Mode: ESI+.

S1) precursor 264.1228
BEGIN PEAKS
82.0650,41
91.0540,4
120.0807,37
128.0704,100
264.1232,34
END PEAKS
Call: Likely formula C14H17NO4 ([M+H]+, ion C14H18NO4+). (p = 0.82). tR 177 s.
Fragment ions: 264.1232 C14H18NO4+ (precursor); 128.0704 C6H10NO2+ (loss of C8H8O2); 120.0807 C8H10N+ (loss of C6H8O4); 91.0540 C7H7+ (loss of C7H11NO4); 82.0650 C5H8N+ (loss of C9H10O4)

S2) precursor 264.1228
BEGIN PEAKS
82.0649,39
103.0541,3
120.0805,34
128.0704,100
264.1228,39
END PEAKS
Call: Likely formula C14H17NO4 ([M+H]+, ion C14H18NO4+). (p = 0.82). tR 179 s.
Fragment ions: 264.1228 C14H18NO4+ (precursor); 128.0704 C6H10NO2+ (loss of C8H8O2); 120.0805 C8H10N+ (loss of C6H8O4); 82.0649 C5H8N+ (loss of C9H10O4)

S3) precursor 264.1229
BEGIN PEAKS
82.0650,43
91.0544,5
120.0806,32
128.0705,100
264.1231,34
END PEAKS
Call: Likely formula C14H17NO4 ([M+H]+, ion C14H18NO4+). (p = 0.82). tR 193 s.
Fragment ions: 264.1231 C14H18NO4+ (precursor); 128.0705 C6H10NO2+ (loss of C8H8O2); 120.0806 C8H10N+ (loss of C6H8O4); 91.0544 C7H7+ (loss of C7H11NO4); 82.0650 C5H8N+ (loss of C9H10O4)

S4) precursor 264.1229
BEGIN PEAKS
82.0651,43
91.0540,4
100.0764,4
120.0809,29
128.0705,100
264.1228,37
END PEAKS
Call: Likely formula C14H17NO4 ([M+H]+, ion C14H18NO4+). (p = 0.82). tR 194 s.
Fragment ions: 264.1228 C14H18NO4+ (precursor); 128.0705 C6H10NO2+ (loss of C8H8O2); 120.0809 C8H10N+ (loss of C6H8O4); 82.0651 C5H8N+ (loss of C9H10O4)

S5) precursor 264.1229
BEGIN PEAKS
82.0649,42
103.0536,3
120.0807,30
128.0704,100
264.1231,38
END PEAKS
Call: Likely formula C14H17NO4 ([M+H]+, ion C14H18NO4+). (p = 0.82). tR 195 s.
Fragment ions: 264.1231 C14H18NO4+ (precursor); 128.0704 C6H10NO2+ (loss of C8H8O2); 120.0807 C8H10N+ (loss of C6H8O4); 82.0649 C5H8N+ (loss of C9H10O4)

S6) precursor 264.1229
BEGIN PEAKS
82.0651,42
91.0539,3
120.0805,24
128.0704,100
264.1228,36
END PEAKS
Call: Likely formula C14H17NO4 ([M+H]+, ion C14H18NO4+). (p = 0.82). tR 208 s.
Fragment ions: 264.1228 C14H18NO4+ (precursor); 128.0704 C6H10NO2+ (loss of C8H8O2); 120.0805 C8H10N+ (loss of C6H8O4); 82.0651 C5H8N+ (loss of C9H10O4)

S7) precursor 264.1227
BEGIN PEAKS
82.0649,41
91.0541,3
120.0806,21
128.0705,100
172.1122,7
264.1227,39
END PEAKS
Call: Likely formula C14H17NO4 ([M+H]+, ion C14H18NO4+). (p = 0.82). tR 211 s.
Fragment ions: 264.1227 C14H18NO4+ (precursor); 172.1122 C12H14N+ (loss of C2H4O4); 128.0705 C6H10NO2+ (loss of C8H8O2); 120.0806 C8H10N+ (loss of C6H8O4); 82.0649 C5H8N+ (loss of C9H10O4)

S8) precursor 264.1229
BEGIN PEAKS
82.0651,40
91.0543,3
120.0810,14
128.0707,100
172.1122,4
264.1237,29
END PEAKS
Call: Likely formula C14H17NO4 ([M+H]+, ion C14H18NO4+). (p = 0.82). tR 255 s.
Fragment ions: 264.1237 C14H18NO4+ (precursor); 172.1122 C12H14N+ (loss of C2H4O4); 128.0707 C6H10NO2+ (loss of C8H8O2); 120.0810 C8H10N+ (loss of C6H8O4); 82.0651 C5H8N+ (loss of C9H10O4)

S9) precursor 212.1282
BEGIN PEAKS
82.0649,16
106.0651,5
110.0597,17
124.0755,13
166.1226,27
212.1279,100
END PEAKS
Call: Likely formula C11H17NO3 ([M+H]+, ion C11H18NO3+). (p = 0.89). tR 293 s.
Structure candidates for C11H17NO3 [M+H]+, most likely first: 26% CC(C)Cc1nc(C(C)(C)C(=O)O)co1; 3% CC(C)CC12NC(=O)C(C)C1(C)OC2=O; 71% something else
Fragment ions: 212.1279 C11H18NO3+ (precursor); 166.1226 C10H16NO+ (loss of CH2O2); 124.0755 C7H10NO+ (loss of C4H8O2); 110.0597 C6H8NO+ (loss of C5H10O2); 106.0651 C7H8N+ (loss of C4H10O3); 82.0649 C5H8N+ (loss of C6H10O3)

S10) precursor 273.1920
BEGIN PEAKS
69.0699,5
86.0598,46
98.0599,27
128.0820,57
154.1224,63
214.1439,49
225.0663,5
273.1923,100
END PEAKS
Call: Likely formula C12H24N4O3 ([M+H]+, ion C12H25N4O3+). (p = 0.75). tR 303 s.
Structure candidates for C12H24N4O3 [M+H]+, most likely first: 15% COC(=O)C(CC(C)C)NC(=O)CCCN=C(N)N (in silico); 85% something else
Fragment ions: 273.1923 C12H25N4O3+ (precursor); 214.1439 C11H20NO3+ (loss of CH5N3); 154.1224 C9H16NO+ (loss of C3H9N3O2); 128.0820 C5H10N3O+ (loss of C7H15NO2); 98.0599 C5H8NO+ (loss of C7H17N3O2); 86.0598 C4H8NO+ (loss of C8H17N3O2); 69.0699 C5H9+

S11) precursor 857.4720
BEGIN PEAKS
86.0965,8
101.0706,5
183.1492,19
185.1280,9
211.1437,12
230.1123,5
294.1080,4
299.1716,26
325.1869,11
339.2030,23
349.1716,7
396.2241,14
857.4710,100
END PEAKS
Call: By mass alone: 101.0706 C4H9N2O+, 86.0965 C5H12N+. tR 332 s.

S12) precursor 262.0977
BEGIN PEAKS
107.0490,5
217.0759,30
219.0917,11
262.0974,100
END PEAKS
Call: Likely formula C16H11N3O ([M+H]+, ion C16H12N3O+). (p = 0.90). tR 337 s.
Fragment ions: 262.0974 C16H12N3O+ (precursor); 219.0917 C15H11N2+ (loss of HNCO); 217.0759 C15H9N2+ (loss of CH3NO); 107.0490 C7H7O+ (loss of C9H5N3)

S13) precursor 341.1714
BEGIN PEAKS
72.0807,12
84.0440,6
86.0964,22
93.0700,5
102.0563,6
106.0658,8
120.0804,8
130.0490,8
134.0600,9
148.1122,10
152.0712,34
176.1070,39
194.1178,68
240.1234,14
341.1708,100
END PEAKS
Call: Likely formula C16H24N2O6 ([M+H]+, ion C16H25N2O6+). (p = 0.73). tR 341 s.
Fragment ions: 341.1708 C16H25N2O6+ (precursor); 240.1234 C12H18NO4+ (loss of C4H7NO2); 194.1178 C11H16NO2+ (loss of C5H9NO4); 176.1070 C11H14NO+ (loss of C5H11NO5); 152.0712 C8H10NO2+ (loss of C8H15NO4); 148.1122 C10H14N+ (loss of C6H11NO6); 134.0600 C8H8NO+; 130.0490 C5H8NO3+; 120.0804 C8H10N+; 106.0658 C7H8N+; 93.0700 C7H9+; 86.0964 C5H12N+; 84.0440 C4H6NO+; 72.0807 C4H10N+

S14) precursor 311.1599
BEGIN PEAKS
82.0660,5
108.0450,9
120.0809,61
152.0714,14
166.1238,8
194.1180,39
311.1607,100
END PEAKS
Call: Likely formula C15H22N2O5 ([M+H]+, ion C15H23N2O5+). (p = 0.74). tR 346 s.
Fragment ions: 311.1607 C15H23N2O5+ (precursor); 194.1180 C11H16NO2+ (loss of C4H7NO3); 152.0714 C8H10NO2+ (loss of C7H13NO3); 120.0809 C8H10N+ (loss of C7H13NO5); 108.0450 C6H6NO+; 82.0660 C5H8N+

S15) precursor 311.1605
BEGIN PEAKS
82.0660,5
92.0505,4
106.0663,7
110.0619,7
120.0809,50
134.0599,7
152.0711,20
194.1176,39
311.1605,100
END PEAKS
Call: Likely formula C15H22N2O5 ([M+H]+, ion C15H23N2O5+). (p = 0.75). tR 347 s.
Fragment ions: 311.1605 C15H23N2O5+ (precursor); 194.1176 C11H16NO2+ (loss of C4H7NO3); 152.0711 C8H10NO2+ (loss of C7H13NO3); 134.0599 C8H8NO+ (loss of C7H15NO4); 120.0809 C8H10N+ (loss of C7H13NO5); 92.0505 C6H6N+; 82.0660 C5H8N+

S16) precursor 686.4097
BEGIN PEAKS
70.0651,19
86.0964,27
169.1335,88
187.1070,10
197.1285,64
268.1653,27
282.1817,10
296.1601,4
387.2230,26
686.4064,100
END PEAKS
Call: By mass alone: 86.0964 C5H12N+, 70.0651 C4H8N+. tR 363 s.

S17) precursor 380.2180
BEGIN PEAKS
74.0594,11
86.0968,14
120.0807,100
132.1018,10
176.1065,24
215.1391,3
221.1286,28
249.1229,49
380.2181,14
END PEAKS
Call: Tentatively Phe-Leu-Thr, CC(C)CC(NC(=O)C(N)Cc1ccccc1)C(=O)NC(C(=O)O)C(C)O or a related isomer (C19H29N3O5, [M+H]+). (p = 0.52). tR 375 s.
Fragment ions: 380.2181 C19H30N3O5+ (precursor); 249.1229 C13H17N2O3+ (loss of C6H13NO2); 221.1286 C12H17N2O2+ (loss of C7H13NO3); 176.1065 C11H14NO+; 132.1018 C6H14NO2+; 120.0807 C8H10N+; 86.0968 C5H12N+; 74.0594 C3H8NO+

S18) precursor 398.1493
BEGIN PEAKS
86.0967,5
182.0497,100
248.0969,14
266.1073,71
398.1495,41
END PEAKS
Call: [M+H]+ of C16H23N5O5S, probably 2-Methylthioribosyl-trans-zeatin, CSc1nc(NCC=C(C)CO)c2ncn(C3OC(CO)C(O)C3O)c2n1. (p = 0.70). tR 387 s.
Structure candidates for C16H23N5O5S [M+H]+, most likely first: 70% 2-Methylthioribosyl-trans-zeatin, CSc1nc(NCC=C(C)CO)c2ncn(C3OC(CO)C(O)C3O)c2n1; 30% something else
Fragment ions: 398.1495 C16H24N5O5S+ (precursor); 266.1073 C11H16N5OS+ (loss of C5H8O4); 248.0969 C11H14N5S+ (loss of C5H10O5); 182.0497 C6H8N5S+; 86.0967 C5H12N+

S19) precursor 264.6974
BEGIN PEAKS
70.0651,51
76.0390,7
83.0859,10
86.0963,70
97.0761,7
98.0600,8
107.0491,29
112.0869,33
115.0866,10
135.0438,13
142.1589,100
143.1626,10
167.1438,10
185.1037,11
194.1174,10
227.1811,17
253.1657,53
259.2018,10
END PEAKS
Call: Unknown. tR 427 s.

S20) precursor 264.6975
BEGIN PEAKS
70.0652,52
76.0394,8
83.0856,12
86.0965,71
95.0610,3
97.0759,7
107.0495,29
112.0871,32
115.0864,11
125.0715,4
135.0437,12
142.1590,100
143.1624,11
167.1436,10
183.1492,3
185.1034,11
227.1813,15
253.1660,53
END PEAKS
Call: Not annotated. tR 430 s.

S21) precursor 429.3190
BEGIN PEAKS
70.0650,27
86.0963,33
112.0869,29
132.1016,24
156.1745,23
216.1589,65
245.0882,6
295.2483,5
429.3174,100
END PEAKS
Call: Best ion formula, uncertain: C20H41N6O4+. (p = 0.66). tR 434 s.
Fragment ions: 429.3174 C20H41N6O4+ (precursor); 295.2483 C16H31N4O+ (loss of C4H10N2O3); 216.1589 C11H22NO3+; 156.1745 C10H22N+; 132.1016 C6H14NO2+; 112.0869 C5H10N3+; 86.0963 C5H12N+; 70.0650 C4H8N+

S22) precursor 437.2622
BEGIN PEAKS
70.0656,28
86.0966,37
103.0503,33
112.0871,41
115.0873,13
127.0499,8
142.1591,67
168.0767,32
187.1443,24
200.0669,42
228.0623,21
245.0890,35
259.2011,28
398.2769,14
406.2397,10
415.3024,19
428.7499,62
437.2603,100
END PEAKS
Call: By mass alone: 142.1591 C9H20N+, 127.0499 C5H7N2O2+, 115.0873 C5H11N2O+, 86.0966 C5H12N+, 70.0656 C4H8N+. tR 437 s.

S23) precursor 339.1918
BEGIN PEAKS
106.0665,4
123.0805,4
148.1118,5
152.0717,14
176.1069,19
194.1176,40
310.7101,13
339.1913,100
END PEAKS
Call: Likely formula C17H26N2O5 ([M+H]+, ion C17H27N2O5+). (p = 0.82). tR 443 s.
Fragment ions: 339.1913 C17H27N2O5+ (precursor); 194.1176 C11H16NO2+ (loss of C6H11NO3); 176.1069 C11H14NO+ (loss of C6H13NO4); 148.1118 C10H14N+ (loss of C7H13NO5); 123.0805 C8H11O+

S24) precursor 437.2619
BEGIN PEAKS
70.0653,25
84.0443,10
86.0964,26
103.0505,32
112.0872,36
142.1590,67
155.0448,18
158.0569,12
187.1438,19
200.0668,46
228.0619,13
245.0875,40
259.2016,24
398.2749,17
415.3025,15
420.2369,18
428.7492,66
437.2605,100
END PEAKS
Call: Precursor loses NH3 to 420.2369. By mass alone: 155.0448 C6H7N2O3+, 142.1590 C9H20N+, 86.0964 C5H12N+, 84.0443 C4H6NO+, 70.0653 C4H8N+. tR 449 s.

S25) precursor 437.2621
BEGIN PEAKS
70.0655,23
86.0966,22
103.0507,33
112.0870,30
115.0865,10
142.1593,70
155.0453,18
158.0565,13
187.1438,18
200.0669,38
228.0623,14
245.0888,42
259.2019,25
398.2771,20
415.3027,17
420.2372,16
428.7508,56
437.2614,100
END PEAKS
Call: Precursor loses NH3 to 420.2372. By mass alone: 142.1593 C9H20N+, 115.0865 C5H11N2O+, 86.0966 C5H12N+, 70.0655 C4H8N+. tR 451 s.

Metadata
Sample origin: Pseudoalteromonas
Acquired on: impact II
Sample: medium: agar; strain: Of7-H1; extract: Wet
Dataset: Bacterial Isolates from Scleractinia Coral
